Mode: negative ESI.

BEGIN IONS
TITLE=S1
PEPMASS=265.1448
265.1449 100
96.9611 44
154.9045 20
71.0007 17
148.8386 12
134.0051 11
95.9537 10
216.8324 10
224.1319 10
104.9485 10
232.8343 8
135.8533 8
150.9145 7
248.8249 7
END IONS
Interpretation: Best ion formula, uncertain: C15H21O4-. This scan alone may not settle the call. Much of the strong signal is not assigned to this ion. Elutes at 8.0 min. CE 15.

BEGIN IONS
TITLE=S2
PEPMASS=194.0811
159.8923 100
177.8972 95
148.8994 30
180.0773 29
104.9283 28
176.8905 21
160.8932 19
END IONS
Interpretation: Composition C10H12NO3-; not identified further. This scan alone may not settle the call. Much of the strong signal is not assigned to this ion. Elutes at 8.0 min. CE 15.

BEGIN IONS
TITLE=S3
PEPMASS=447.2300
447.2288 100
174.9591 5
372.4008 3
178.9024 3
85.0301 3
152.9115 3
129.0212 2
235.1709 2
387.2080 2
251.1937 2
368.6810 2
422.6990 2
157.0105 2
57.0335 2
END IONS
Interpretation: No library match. Formula: undetermined. Precursor loses C2H4O2 to 387.2080. Elutes at 8.1 min. CE 15.

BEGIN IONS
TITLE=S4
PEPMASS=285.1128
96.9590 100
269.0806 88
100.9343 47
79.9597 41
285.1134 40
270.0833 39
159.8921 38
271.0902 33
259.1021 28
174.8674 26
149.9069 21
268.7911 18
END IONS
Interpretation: Best ion formula, uncertain: C17H17O4-. Much of the strong signal is not assigned to this ion. Elutes at 8.4 min. CE 15.

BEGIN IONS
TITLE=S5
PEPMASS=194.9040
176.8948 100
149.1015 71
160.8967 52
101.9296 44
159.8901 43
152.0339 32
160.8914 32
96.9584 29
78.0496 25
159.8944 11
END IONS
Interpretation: Reads as inorganic or metal-containing ion. This scan alone may not settle the call. The spectrum may be mixed. Elutes at 8.4 min. CE 15.

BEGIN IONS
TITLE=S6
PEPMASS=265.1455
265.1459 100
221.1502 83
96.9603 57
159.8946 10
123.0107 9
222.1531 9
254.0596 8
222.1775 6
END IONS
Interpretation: Best ion formula, uncertain: C15H21O4-. Much of the strong signal is not assigned to this ion. Elutes at 8.6 min. CE 15.

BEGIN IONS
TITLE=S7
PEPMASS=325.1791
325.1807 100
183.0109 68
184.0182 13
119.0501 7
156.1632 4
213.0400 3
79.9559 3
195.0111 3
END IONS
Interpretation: Reads as iron adduct ion (FeC12H33N2O4-). Elutes at 8.7 min. CE 15.

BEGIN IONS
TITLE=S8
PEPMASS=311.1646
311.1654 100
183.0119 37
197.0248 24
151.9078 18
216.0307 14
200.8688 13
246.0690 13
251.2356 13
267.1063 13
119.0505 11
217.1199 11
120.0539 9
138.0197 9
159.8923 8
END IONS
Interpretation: Best ion formula, uncertain: C20H23O3-. This scan alone may not settle the call. The spectrum may be mixed. Elutes at 8.8 min. CE 15.

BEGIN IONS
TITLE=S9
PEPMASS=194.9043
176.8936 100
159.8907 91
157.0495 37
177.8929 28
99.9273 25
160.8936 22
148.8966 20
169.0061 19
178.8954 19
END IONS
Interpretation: Reads as inorganic or metal-containing ion. This scan alone may not settle the call. The spectrum may be mixed. Elutes at 9.3 min. CE 15.

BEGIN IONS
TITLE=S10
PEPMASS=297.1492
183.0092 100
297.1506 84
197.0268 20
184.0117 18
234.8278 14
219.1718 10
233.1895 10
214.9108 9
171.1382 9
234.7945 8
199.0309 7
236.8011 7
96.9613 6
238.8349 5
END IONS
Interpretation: Best ion formula, uncertain: C19H21O3-. This scan alone may not settle the call. The spectrum may be mixed. Elutes at 9.4 min. CE 15.

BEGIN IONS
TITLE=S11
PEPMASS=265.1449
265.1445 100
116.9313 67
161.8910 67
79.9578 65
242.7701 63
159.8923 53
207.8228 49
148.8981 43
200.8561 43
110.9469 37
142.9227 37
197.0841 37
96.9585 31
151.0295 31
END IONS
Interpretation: Best ion formula, uncertain: C15H21O4-. This scan alone may not settle the call. Much of the strong signal is not assigned to this ion. The spectrum may be mixed. Elutes at 9.4 min. CE 15.

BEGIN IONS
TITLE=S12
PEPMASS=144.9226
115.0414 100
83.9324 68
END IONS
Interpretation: Reads as inorganic or metal-containing ion. This scan alone may not settle the call. Elutes at 9.7 min. CE 15.

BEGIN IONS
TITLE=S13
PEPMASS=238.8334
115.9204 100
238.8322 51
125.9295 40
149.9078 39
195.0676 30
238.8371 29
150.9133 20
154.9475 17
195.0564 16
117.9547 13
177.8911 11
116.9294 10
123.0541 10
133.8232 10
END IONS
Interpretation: Reads as inorganic or metal-containing ion. This scan alone may not settle the call. The spectrum may be mixed. Elutes at 9.8 min. CE 15.

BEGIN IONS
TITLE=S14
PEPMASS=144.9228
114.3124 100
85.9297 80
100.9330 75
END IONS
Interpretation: Reads as inorganic or metal-containing ion. This scan alone may not settle the call. Elutes at 9.8 min. CE 15.

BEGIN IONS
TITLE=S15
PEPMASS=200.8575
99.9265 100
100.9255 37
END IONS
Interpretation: Reads as inorganic or metal-containing ion. This scan alone may not settle the call. Elutes at 10.0 min. CE 15.

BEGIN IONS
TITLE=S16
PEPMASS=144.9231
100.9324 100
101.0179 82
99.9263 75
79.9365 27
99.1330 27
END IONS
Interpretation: Reads as inorganic or metal-containing ion. This scan alone may not settle the call. Elutes at 10.1 min. CE 15.

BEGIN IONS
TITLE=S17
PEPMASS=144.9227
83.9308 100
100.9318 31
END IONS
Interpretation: Reads as metal adduct ion. This scan alone may not settle the call. Elutes at 10.4 min. CE 15.

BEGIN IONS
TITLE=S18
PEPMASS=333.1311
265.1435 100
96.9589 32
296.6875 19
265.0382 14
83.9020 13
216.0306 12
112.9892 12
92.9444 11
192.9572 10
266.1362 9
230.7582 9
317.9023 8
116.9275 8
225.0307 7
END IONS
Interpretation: Composition C16H26ClO3S-; not identified further. Another ion of the same compound would help confirm this. Much of the strong signal is not assigned to this ion. The spectrum may be mixed. Elutes at 10.4 min. CE 15.

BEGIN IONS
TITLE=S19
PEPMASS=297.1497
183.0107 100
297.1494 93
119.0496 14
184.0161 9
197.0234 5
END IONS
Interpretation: Best ion formula, uncertain: C19H21O3-. This scan alone may not settle the call. Elutes at 10.6 min. CE 15.

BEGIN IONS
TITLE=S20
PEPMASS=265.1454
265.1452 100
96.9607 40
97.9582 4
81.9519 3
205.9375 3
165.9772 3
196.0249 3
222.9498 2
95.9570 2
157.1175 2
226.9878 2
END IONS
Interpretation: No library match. Tentative formulas, best first: C12H25O4S-, score 0.08. Elutes at 10.7 min. CE 15.

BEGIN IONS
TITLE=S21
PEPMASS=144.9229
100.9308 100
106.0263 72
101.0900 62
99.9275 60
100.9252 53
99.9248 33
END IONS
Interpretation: Reads as inorganic or metal-containing ion. This scan alone may not settle the call. Elutes at 10.8 min. CE 15.

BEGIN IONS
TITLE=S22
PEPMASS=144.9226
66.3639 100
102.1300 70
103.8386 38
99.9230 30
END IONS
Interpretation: Reads as inorganic or metal-containing ion. This scan alone may not settle the call. Elutes at 11.0 min. CE 15.

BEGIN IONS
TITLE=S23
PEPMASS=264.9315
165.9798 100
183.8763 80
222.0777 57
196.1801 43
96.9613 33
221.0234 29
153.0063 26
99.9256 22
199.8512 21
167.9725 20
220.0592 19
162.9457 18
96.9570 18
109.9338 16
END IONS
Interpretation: Reads as inorganic or metal-containing ion. This scan alone may not settle the call. The spectrum may be mixed. Elutes at 11.2 min. CE 15.

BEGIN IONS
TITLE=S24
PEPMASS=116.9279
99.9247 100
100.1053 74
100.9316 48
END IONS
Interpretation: Reads as inorganic or metal-containing ion. This scan alone may not settle the call. Elutes at 11.2 min. CE 15.

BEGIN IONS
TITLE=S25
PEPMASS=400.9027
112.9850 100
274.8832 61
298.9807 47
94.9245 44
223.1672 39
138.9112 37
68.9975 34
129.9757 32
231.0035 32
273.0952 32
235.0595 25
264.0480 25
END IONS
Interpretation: Reads as inorganic or metal-containing ion. This scan alone may not settle the call. Elutes at 11.7 min. CE 15.

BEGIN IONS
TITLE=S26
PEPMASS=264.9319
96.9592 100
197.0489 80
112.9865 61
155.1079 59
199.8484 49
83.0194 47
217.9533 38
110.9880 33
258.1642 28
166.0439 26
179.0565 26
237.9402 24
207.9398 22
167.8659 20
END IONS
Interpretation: Reads as inorganic or metal-containing ion. This scan alone may not settle the call. Elutes at 11.8 min. CE 15.

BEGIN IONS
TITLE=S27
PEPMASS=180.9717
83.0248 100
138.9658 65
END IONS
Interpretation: Reads as inorganic or metal-containing ion. This scan alone may not settle the call. Elutes at 12.0 min. CE 15.

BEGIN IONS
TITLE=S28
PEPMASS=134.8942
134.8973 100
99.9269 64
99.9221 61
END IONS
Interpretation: Reads as inorganic or metal-containing ion. This scan alone may not settle the call. Elutes at 12.2 min. CE 15.

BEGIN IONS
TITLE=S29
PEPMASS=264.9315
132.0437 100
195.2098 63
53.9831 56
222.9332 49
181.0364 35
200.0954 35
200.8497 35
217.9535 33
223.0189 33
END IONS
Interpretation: Reads as inorganic or metal-containing ion. This scan alone may not settle the call. Elutes at 12.3 min. CE 15.

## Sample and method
MS platform: Waters SYNAPT G2-S
